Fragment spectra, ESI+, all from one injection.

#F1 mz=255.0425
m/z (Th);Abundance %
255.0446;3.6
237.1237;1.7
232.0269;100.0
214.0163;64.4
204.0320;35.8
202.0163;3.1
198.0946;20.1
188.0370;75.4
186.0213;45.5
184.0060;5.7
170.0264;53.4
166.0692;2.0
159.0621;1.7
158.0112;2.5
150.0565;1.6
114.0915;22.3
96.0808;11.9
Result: Small ions: 96.0808 C6H10N+. Eluted at 153 s.

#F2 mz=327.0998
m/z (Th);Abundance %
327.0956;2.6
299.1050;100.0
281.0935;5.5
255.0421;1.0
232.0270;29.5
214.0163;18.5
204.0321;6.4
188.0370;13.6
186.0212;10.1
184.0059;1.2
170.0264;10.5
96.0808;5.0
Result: Small ions: 96.0808 C6H10N+. Eluted at 153 s.

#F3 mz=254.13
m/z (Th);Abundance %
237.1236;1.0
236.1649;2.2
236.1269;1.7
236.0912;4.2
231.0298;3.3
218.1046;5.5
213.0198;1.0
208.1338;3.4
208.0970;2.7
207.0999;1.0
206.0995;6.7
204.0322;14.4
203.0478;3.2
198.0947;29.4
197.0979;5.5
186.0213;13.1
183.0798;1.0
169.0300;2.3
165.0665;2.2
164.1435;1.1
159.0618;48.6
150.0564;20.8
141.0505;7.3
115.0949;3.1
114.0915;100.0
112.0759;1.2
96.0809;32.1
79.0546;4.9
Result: Small ions: 114.0915 C6H12NO+, 96.0809 C6H10N+. Eluted at 155 s.

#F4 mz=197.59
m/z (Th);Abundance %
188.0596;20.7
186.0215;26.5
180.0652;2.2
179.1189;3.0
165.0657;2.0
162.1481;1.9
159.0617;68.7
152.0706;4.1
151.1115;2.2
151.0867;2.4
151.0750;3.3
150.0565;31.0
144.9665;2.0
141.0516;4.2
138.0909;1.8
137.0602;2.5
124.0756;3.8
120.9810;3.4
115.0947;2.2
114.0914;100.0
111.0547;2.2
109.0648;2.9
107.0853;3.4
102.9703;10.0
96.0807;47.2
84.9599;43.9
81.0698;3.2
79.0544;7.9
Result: Unassigned. Eluted at 155 s.

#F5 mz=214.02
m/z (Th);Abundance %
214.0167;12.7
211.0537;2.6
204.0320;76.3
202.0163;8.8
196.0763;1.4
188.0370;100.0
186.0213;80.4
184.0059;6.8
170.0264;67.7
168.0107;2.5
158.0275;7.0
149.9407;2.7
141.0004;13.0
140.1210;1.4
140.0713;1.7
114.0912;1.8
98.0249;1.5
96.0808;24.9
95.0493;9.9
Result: Not annotated. Eluted at 158 s.

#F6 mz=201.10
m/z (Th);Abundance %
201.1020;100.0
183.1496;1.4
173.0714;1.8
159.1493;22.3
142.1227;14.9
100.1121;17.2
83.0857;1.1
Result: Unassigned. Eluted at 179 s.

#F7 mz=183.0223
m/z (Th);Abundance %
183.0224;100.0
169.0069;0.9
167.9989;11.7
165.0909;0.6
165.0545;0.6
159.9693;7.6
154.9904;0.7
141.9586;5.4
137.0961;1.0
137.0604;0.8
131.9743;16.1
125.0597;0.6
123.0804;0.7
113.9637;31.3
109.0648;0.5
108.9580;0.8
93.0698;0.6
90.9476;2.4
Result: Reads as inorganic or metal-containing ion. Eluted at 189 s.

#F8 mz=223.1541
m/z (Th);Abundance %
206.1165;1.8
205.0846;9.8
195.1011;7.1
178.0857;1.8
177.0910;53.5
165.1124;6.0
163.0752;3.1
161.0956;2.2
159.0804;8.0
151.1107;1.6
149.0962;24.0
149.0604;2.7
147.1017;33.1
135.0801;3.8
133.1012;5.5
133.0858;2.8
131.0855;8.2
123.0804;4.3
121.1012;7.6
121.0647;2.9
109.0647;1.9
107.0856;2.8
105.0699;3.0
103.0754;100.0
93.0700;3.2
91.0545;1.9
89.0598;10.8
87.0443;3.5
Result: Small ions: 165.1124 C7H17O4+, 147.1017 C7H15O3+, 103.0754 C5H11O2+, 89.0598 C4H9O2+. Eluted at 203 s.

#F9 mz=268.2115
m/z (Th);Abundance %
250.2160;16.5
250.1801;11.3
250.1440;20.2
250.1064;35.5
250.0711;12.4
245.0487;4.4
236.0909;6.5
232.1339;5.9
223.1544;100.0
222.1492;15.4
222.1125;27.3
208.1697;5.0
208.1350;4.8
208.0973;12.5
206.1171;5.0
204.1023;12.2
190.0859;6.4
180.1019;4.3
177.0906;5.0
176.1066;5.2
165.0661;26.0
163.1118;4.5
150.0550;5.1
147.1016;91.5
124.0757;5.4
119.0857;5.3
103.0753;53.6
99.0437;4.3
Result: Unknown. Eluted at 203 s.

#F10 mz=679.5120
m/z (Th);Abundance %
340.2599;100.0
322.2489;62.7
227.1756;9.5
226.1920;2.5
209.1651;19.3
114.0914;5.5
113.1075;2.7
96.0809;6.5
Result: Possibly a dimer of the ion at 340.2599. Small ions: 114.0914 C6H12NO+, 96.0809 C6H10N+. Eluted at 216 s.

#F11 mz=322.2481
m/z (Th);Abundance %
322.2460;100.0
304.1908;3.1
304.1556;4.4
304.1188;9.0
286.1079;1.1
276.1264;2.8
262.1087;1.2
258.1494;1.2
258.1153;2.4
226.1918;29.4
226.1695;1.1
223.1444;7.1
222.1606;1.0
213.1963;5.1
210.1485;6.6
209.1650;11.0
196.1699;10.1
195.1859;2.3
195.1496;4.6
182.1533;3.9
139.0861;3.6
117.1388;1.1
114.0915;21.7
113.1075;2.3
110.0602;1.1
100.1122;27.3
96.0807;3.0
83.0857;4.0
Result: Small ions: 114.0915 C6H12NO+, 113.1075 C6H13N2+, 100.1122 C6H14N+, 96.0807 C6H10N+, 83.0857 C6H11+. Eluted at 232 s.

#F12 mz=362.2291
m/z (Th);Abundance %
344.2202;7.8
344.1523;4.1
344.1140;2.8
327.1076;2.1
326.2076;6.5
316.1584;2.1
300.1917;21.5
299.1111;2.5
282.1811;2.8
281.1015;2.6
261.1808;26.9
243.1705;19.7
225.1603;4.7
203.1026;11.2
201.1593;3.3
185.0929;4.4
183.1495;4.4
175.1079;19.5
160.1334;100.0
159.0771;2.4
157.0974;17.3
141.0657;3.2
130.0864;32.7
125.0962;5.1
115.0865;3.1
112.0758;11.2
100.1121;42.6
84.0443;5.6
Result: Small ions: 160.1334 C8H18NO2+, 157.0974 C7H13N2O2+, 130.0864 C6H12NO2+, 125.0962 C8H13O+, 112.0758 C6H10NO+, 100.1121 C6H14N+, 84.0443 C4H6NO+. Eluted at 243 s.

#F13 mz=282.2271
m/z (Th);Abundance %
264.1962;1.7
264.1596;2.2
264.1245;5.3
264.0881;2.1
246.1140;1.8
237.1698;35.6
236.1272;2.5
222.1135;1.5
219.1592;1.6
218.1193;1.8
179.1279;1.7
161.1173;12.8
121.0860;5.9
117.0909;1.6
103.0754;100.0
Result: Small ions: 121.0860 C5H13O3+. Eluted at 245 s.

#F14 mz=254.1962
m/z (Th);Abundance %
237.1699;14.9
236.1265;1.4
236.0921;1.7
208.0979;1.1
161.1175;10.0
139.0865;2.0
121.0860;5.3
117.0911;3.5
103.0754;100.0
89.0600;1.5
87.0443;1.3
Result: Small ions: 121.0860 C5H13O3+. Eluted at 246 s.

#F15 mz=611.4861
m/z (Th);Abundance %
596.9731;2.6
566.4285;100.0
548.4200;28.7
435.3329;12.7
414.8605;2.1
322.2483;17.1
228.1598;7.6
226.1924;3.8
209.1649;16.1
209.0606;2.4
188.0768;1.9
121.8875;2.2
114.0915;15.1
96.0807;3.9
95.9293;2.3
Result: Small ions: 114.0915 C6H12NO+. Eluted at 285 s.

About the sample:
Source given for the study: environmental samples
Acquired on: Q Exactive
Preparation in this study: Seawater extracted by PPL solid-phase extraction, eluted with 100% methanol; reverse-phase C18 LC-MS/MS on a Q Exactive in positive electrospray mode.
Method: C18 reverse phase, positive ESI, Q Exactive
Material: seawater dissolved organic matter
Extract: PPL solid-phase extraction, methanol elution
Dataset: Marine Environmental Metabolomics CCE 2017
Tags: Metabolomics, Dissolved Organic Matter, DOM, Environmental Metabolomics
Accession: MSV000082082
